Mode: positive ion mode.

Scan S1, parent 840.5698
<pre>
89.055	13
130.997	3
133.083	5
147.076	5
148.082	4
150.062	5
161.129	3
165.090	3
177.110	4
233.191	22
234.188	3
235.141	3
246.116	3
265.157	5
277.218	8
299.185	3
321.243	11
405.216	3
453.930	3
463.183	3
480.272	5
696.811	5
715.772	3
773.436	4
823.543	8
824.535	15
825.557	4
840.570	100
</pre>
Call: Best ion formula, uncertain: C42H82NO15+. This spectrum alone may not be enough to confirm it. RT 8.8 min.

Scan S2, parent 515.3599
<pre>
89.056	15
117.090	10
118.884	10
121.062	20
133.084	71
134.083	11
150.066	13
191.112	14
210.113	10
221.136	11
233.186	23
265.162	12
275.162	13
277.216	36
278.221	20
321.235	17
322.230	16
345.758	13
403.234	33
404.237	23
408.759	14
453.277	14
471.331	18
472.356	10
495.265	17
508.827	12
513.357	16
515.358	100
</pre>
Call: Best ion formula, uncertain: C28H51O8+. This scan alone may not settle the call. Much of the strong signal is not assigned to this ion. RT 8.9 min.

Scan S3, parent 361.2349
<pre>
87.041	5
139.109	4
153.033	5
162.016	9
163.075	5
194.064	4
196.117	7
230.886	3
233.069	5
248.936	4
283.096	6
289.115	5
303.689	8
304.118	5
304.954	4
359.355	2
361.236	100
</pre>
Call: Best ion formula, uncertain: C22H33O4+. This scan alone may not settle the call. RT 8.9 min.

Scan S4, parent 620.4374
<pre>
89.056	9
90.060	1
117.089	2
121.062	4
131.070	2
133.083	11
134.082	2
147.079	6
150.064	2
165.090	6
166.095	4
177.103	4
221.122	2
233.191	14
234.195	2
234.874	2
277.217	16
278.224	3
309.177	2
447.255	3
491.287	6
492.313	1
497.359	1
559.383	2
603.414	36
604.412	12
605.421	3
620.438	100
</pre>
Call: Composition C32H62NO10+; not identified further. Class: Benzene and substituted derivatives. Confidence 0.99. RT 9.1 min.
Peak assignments: 117.089 = C6H13O2+ | 131.070 = C6H11O3+ | 147.079 = C10H11O+ | 165.090 = C10H13O2+ | 233.191 = C16H25O+ | 277.217 = C18H29O2+ | 447.255 = C22H39O9+ | 491.287 = C24H43O10+ | 492.313 = C24H46NO9+ | 559.383 = C30H55O9+ loss of C2H7NO | 620.438 = C32H62NO10+ (precursor)

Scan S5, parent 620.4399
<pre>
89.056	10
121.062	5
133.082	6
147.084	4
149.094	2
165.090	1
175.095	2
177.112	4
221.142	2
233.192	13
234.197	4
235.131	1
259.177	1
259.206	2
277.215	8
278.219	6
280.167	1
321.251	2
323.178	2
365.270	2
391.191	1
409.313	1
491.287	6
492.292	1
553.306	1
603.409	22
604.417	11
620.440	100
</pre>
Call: [M+NH4]+ of C32H58O10; best candidate, uncertain: Igepal CA, CC(C)(C)CC(C)(C)c1ccc(OCCOCCOCCOCCOCCOCCOCCOCCOCCO)cc1. Class: Benzene and substituted derivatives. Confidence 0.56. RT 9.2 min.
Possible structures for C32H58O10 [M+NH4]+ (probability): 0.56 Igepal CA, CC(C)(C)CC(C)(C)c1ccc(OCCOCCOCCOCCOCCOCCOCCOCCOCCO)cc1 | 0.13 CCCCCCCCc1ccc(OCCOCCOCCOCCOCCOCCOCCOCCOCCO)cc1 | 0.31 not listed
Peak assignments: 165.090 = C10H13O2+ | 175.095 = C8H15O4+ | 177.112 = C8H17O4+ | 235.131 = C14H19O3+ | 259.206 = C18H27O+ | 277.215 = C18H29O2+ | 280.167 = C19H22NO+ | 323.178 = C25H23+ | 391.191 = C18H31O9+ | 409.313 = C21H45O7+ | 491.287 = C24H43O10+ | 603.409 = C32H59O10+ loss of NH3 | 620.440 = C32H62NO10+ (precursor)

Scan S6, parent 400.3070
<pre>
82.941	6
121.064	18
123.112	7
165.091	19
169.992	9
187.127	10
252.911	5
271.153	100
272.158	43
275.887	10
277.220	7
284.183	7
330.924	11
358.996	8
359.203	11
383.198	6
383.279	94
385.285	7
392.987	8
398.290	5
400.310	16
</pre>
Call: [M+NH4]+ of C22H38O5; best candidate, uncertain: Triton X-45(n=4), CC(C)(C)CC(C)(C)c1ccc(OCCOCCOCCOCCO)cc1. Confidence 0.57. RT 9.0 min.
Possible structures for C22H38O5 [M+NH4]+ (probability): 0.57 Triton X-45(n=4), CC(C)(C)CC(C)(C)c1ccc(OCCOCCOCCOCCO)cc1 | 0.03 CCCCCC(C)(C)c1ccc(OCCOCCOCCOCCO)cc1 | 0.40 not listed
Peak assignments: 121.064 = C8H9O+ | 165.091 = C10H13O2+ | 271.153 = C14H23O5+ | 284.183 = C15H26NO4+ | 383.279 = C22H39O5+ loss of NH3

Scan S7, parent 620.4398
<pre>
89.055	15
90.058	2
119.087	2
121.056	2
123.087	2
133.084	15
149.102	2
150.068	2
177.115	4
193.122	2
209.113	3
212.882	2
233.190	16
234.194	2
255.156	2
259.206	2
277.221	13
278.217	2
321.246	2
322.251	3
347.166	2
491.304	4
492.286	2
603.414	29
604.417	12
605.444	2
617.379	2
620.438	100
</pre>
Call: Best ion formula, uncertain: C32H62NO10+. Confidence 0.58. RT 9.1 min.
Peak assignments: 193.122 = C12H17O2+ | 233.190 = C16H25O+ | 259.206 = C18H27O+ | 322.251 = C23H32N+ | 347.166 = C16H27O8+ | 603.414 = C32H59O10+ loss of NH3 | 620.438 = C32H62NO10+ (precursor)

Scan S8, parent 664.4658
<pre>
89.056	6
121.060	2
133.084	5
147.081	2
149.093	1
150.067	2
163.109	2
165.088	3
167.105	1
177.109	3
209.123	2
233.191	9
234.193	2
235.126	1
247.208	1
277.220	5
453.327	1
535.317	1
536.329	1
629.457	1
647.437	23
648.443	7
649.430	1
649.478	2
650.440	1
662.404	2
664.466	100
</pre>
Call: C34H66NO11+; most likely C34H62O11 as [M+NH4]+. No structure assigned. This scan alone may not settle the call. Confidence 0.76. RT 9.2 min.
Possible structures for C34H62O11 [M+NH4]+ (probability): 0.31 CCCCCCCCc1ccc(OCCOCCOCCOCCOCCOCCOCCOCCOCCOCCO)cc1 | 0.08 CC(C)(C)c1ccc(OCCOCCOCCOCCOCCOCCOCCOCCOCCOCCO)c(C(C)(C)C)c1 | 0.08 CC(C)CCCCCc1ccc(OCCOCCOCCOCCOCCOCCOCCOCCOCCOCCO)cc1 | 0.53 not listed
Peak assignments: 133.084 = C6H13O3+ | 147.081 = C10H11O+ | 167.105 = C10H15O2+ | 233.191 = C16H25O+ | 647.437 = C34H63O11+ loss of NH3 | 650.440 = C33H64NO11+ loss of CH2 | 664.466 = C34H66NO11+ (precursor)

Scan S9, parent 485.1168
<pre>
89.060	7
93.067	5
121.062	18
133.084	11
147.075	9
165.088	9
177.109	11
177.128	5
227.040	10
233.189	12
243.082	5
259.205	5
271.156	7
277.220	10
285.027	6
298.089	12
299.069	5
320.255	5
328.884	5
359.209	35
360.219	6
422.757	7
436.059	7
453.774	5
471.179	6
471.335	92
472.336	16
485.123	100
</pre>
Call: By mass alone: 147.075 C5H11N2O3+, 89.060 C4H9O2+. No confident formula. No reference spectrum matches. RT 9.2 min.

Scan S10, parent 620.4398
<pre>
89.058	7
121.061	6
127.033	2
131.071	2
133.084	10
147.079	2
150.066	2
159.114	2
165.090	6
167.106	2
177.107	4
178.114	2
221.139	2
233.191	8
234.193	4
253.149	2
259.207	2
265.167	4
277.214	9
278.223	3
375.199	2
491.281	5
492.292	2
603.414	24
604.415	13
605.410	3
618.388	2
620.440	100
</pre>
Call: Composition C32H62NO10+; not identified further. Class: Benzene and substituted derivatives. Confidence 0.99. RT 9.2 min.
Peak assignments: 89.058 = C4H9O2+ | 131.071 = C6H11O3+ | 133.084 = C6H13O3+ | 147.079 = C10H11O+ | 165.090 = C10H13O2+ | 167.106 = C10H15O2+ | 221.139 = C10H21O5+ | 233.191 = C16H25O+ | 259.207 = C18H27O+ | 277.214 = C18H29O2+ | 375.199 = C18H31O8+ | 491.281 = C24H43O10+ | 620.440 = C32H62NO10+ (precursor)

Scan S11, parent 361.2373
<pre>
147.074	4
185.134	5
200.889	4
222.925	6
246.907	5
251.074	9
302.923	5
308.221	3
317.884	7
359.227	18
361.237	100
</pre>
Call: Best ion formula, uncertain: C22H33O4+. This scan alone may not settle the call. RT 8.8 min.

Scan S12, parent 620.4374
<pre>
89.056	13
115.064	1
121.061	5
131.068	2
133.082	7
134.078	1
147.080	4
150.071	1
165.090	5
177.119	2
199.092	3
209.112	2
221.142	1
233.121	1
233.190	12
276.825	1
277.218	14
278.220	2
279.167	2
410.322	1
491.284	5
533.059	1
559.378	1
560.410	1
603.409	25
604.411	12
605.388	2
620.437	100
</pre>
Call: [M+NH4]+ of C32H58O10; best candidate, uncertain: Igepal CA, CC(C)(C)CC(C)(C)c1ccc(OCCOCCOCCOCCOCCOCCOCCOCCOCCO)cc1. Class: Benzene and substituted derivatives. Confidence 0.56. RT 9.1 min.
Possible structures for C32H58O10 [M+NH4]+ (probability): 0.56 Igepal CA, CC(C)(C)CC(C)(C)c1ccc(OCCOCCOCCOCCOCCOCCOCCOCCOCCO)cc1 | 0.13 CCCCCCCCc1ccc(OCCOCCOCCOCCOCCOCCOCCOCCOCCO)cc1 | 0.31 not listed
Peak assignments: 131.068 = C6H11O3+ | 147.080 = C10H11O+ | 165.090 = C10H13O2+ | 233.190 = C16H25O+ | 277.218 = C18H29O2+ | 410.322 = C24H44NO4+ | 491.284 = C24H43O10+ | 559.378 = C30H55O9+ loss of C2H7NO | 560.410 = C30H58NO8+ loss of C2H4O2 | 603.409 = C32H59O10+ loss of NH3 | 620.437 = C32H62NO10+ (precursor)

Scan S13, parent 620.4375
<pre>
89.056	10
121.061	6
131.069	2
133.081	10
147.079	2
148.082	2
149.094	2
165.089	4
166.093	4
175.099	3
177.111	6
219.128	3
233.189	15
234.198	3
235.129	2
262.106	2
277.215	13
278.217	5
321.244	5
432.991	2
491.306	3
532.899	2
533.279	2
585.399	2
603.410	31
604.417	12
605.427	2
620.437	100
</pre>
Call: [M+NH4]+ of C32H58O10; best candidate, uncertain: Igepal CA, CC(C)(C)CC(C)(C)c1ccc(OCCOCCOCCOCCOCCOCCOCCOCCOCCO)cc1. Class: Benzene and substituted derivatives. Confidence 0.56. RT 9.2 min.
Possible structures for C32H58O10 [M+NH4]+ (probability): 0.56 Igepal CA, CC(C)(C)CC(C)(C)c1ccc(OCCOCCOCCOCCOCCOCCOCCOCCOCCO)cc1 | 0.13 CCCCCCCCc1ccc(OCCOCCOCCOCCOCCOCCOCCOCCOCCO)cc1 | 0.31 not listed
Peak assignments: 131.069 = C6H11O3+ | 147.079 = C10H11O+ | 177.111 = C8H17O4+ | 233.189 = C16H25O+ | 262.106 = C14H16NO4+ | 277.215 = C18H29O2+ | 585.399 = C32H57O9+ loss of H2O + NH3 | 603.410 = C32H59O10+ loss of NH3 | 620.437 = C32H62NO10+ (precursor)

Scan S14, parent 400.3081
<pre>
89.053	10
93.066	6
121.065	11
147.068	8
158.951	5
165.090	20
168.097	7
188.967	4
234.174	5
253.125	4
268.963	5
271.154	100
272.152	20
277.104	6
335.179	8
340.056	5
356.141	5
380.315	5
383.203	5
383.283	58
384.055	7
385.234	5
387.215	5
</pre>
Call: Composition C22H42NO5+; not identified further. This scan alone may not settle the call. Confidence 0.97. RT 9.1 min.
Peak assignments: 121.065 = C8H9O+ | 165.090 = C10H13O2+ | 271.154 = C14H23O5+

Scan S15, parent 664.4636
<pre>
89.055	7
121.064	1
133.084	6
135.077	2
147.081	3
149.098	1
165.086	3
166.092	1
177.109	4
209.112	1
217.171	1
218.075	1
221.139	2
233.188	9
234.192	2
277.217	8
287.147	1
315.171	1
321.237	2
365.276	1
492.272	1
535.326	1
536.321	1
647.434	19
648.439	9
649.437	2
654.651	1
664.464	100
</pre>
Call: [M+NH4]+ of C34H62O11; best candidate, uncertain: Oxtoxynol-10, CC(C)(C)CC(C)(C)c1ccc(OCCOCCOCCOCCOCCOCCOCCOCCOCCOCCO)cc1. Class: Benzene and substituted derivatives. Confidence 0.57. RT 9.1 min.
Possible structures for C34H62O11 [M+NH4]+ (probability): 0.57 Oxtoxynol-10, CC(C)(C)CC(C)(C)c1ccc(OCCOCCOCCOCCOCCOCCOCCOCCOCCOCCO)cc1 | 0.10 CCCCCCCCc1ccc(OCCOCCOCCOCCOCCOCCOCCOCCOCCOCCO)cc1 | 0.04 CCCCCC(C)(C)c1ccc(OCCOCCOCCOCCOCCOCCOCCOCCOCCOCCO)cc1 | 0.29 not listed
Peak assignments: 121.064 = C8H9O+ | 133.084 = C6H13O3+ | 147.081 = C10H11O+ | 221.139 = C10H21O5+ | 233.188 = C16H25O+ | 277.217 = C18H29O2+ | 287.147 = C14H23O6+ | 315.171 = C23H23O+ | 647.434 = C34H63O11+ loss of NH3 | 664.464 = C34H66NO11+ (precursor)

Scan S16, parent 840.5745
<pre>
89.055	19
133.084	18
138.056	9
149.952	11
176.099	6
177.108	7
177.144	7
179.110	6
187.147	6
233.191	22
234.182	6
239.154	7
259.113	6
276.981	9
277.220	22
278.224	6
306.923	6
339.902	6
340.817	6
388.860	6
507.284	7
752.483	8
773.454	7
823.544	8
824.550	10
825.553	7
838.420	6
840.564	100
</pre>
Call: Best ion formula, uncertain: C42H82NO15+. This spectrum alone may not be enough to confirm it. RT 8.8 min.

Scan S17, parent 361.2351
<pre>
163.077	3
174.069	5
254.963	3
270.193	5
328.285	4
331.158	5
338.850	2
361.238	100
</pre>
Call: Best ion formula, uncertain: C22H33O4+. This scan alone may not settle the call. RT 9.0 min.

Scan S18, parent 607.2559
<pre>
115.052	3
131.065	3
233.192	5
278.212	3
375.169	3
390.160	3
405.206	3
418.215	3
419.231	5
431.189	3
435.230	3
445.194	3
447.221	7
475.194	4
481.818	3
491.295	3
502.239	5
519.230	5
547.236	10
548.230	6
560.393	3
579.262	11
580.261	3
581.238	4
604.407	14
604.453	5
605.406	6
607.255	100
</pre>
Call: Best ion formula, uncertain: C35H35N4O6+. This scan alone may not settle the call. Confidence 0.79. RT 9.0 min.
Peak assignments: 390.160 = C26H20N3O+ | 502.239 = C34H32NO3+ | 519.230 = C33H31N2O4+ loss of C2H4N2O2 | 547.236 = C33H31N4O4+ loss of C2H4O2 | 579.262 = C34H35N4O5+ loss of CO | 581.238 = C33H33N4O6+ loss of C2H2 | 607.255 = C35H35N4O6+ (precursor)

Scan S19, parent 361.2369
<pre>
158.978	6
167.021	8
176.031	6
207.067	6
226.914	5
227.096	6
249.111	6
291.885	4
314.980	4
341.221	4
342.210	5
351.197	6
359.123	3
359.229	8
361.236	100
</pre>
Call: Best ion formula, uncertain: C22H33O4+. This scan alone may not settle the call. RT 8.9 min.

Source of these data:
Species: Citrus sinensis
Acquired on: maXis 4G
Extract: ethanol (100%)
Material: leaf
Title: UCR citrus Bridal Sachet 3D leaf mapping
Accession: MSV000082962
